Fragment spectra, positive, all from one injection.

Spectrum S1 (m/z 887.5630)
627.5334,"999" [C41H71O4+]  628.5391,"677" [C41H72O4+•]  629.5468,"456" [C41H73O4+]  623.5007,"316"  341.3058,"236" [C21H41O3+]  625.5122,"203"  624.5072,"187"  630.5515,"127"  626.5164,"108"  885.5498,"99"  184.0696,"89"  283.0223,"88"  269.2255,"77" [C20H29+]  143.0876,"76"
Call: Probably PI 38:4, C47H83O13P, as [M+H]+. Confidence 0.76. Retention time: 519 s.

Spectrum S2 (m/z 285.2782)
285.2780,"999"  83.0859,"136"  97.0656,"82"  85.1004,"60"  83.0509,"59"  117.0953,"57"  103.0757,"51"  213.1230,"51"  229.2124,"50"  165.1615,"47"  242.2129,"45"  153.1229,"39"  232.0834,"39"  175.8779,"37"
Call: Tentatively the lipid FA 18:0 (C18H36O2, [M+H]+). Retention time: 540 s.

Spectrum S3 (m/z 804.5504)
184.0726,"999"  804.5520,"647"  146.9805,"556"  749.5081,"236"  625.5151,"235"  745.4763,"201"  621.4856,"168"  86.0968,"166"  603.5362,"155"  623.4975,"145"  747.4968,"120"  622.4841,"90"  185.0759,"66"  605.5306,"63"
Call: Mass differences fit C3H9N to 745.4763. Small ions: 86.0968 C5H12N+. Retention time: 541 s.

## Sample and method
Organism or sample type: Mus musculus
MS platform: Bruker impact HD (Q-TOF)
Study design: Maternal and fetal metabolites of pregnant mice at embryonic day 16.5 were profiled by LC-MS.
Sample: time: embryonic day 16.5
Dataset: Maternal and fetal metabolites GF/SPF E16.5 (mouse)
